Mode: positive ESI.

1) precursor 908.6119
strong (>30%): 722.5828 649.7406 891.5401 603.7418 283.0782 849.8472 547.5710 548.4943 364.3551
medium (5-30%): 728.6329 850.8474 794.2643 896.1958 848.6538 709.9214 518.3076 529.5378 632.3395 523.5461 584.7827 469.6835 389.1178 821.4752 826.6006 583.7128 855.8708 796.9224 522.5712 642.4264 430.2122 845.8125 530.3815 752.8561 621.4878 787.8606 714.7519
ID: Ion formula probably C47H89NO13P+. The selected precursor is its M+2 isotope peak. Retention 51.1 min.

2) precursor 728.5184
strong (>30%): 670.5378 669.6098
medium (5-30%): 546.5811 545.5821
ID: Composition C38H76NNaO8P+; not identified further. A better scan would help confirm this. Retention 51.2 min.

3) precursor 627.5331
strong (>30%): 341.3049 [C21H41O3+] 627.5338 [precursor]
medium (5-30%): 203.1793 [C15H23+] 95.0853 [C7H11+] 119.0855 [C9H11+] 395.3149 [C24H43O4+] 91.0538 [C7H7+] 109.1010 [C8H13+] 133.1013 [C10H13+] 97.1009 [C7H13+] 105.0697 [C8H9+] 121.1011 [C9H13+] 267.2685 [C18H35O+] 93.0696 [C7H9+] 269.2268 [C20H29+] 123.1167 [C9H15+] 131.0856 [C10H11+]
weak (<5%): 147.1170 [C11H15+] 117.0699 145.1013 157.1011 107.0852 111.1165 137.1324 161.1326
ID: Ion formula probably C41H71O4+. Retention 51.2 min.

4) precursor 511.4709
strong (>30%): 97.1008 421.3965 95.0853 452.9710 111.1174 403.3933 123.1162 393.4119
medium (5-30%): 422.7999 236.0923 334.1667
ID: Ion formula probably C32H63O4+. Retention 51.3 min.

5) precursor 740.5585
strong (>30%): 184.0030 599.5947
medium (5-30%): 681.5554 [C41H78O5P+ (loss of CHNO2)]
weak (<5%): 557.6865
ID: Composition C42H79NO7P+; not identified further. Likely class: Glycerophospholipids. A better scan would help confirm this. Retention 51.4 min.

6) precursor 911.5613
strong (>30%): 651.5549 282.9734
medium (5-30%): 629.6029 [C46H77+] 669.5964
ID: Likely the lipid PI 38:3 (C47H85O13P, [M+Na]+). A better scan would help confirm this. Retention 51.4 min.

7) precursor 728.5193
strong (>30%): 146.9818 [C2H5NaO4P+] 523.4722 [C33H63O4+] 545.4544
medium (5-30%): 669.4471 [C35H67NaO8P+ (loss of C3H9N)] 184.0734 728.5210 [precursor]
weak (<5%): 413.2063 441.2380
ID: C38H76NNaO8P+; most likely C38H76NO8P as [M+Na]+. No structure assigned. Likely class: Glycerophospholipids. Retention 51.5 min.

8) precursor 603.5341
strong (>30%): 603.5358 [precursor] 95.0852 [C7H11+] 341.3047 [C21H41O3+] 109.1010 [C8H13+]
medium (5-30%): 123.1168 [C9H15+] 121.1011 [C9H13+] 97.1009 [C7H13+] 135.1169 [C10H15+] 265.2525 [C18H33O+] 111.1167 [C8H15+] 93.0695 [C7H9+] 133.1010 [C10H13+] 137.1324 [C10H17+] 149.1325 [C11H17+] 107.0853 [C8H11+] 263.2367 [C18H31O+] 163.1481 [C12H19+] 161.1325 [C12H17+] 175.1481 [C13H19+] 151.1481 [C11H19+] 147.1167 [C11H15+] 247.2422 [C18H31+] 119.0856 [C9H11+] 245.2266 [C18H29+] 97.0647 [C6H9O+] 267.2688 [C18H35O+]
weak (<5%): 395.3139 [C24H43O4+] 105.0693 [C8H9+] 165.1633 [C12H21+] 179.1799 [C13H23+] 177.1636 [C13H21+] 153.1271 339.2897 91.0541 125.1320 249.2580
ID: C39H71O4+; most likely C39H72O5 as [M+H-H2O]+. No structure assigned. Likely class: Glycerolipids. Retention 51.7 min.

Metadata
Species: Homo sapiens
MS platform: LTQ Orbitrap Velos
Material: Calu-3 2B4 cells
Time: 12 hours
Method: lipidomics, positive mode
Treatment: MERS-CoV delta35 mutant infection
Project: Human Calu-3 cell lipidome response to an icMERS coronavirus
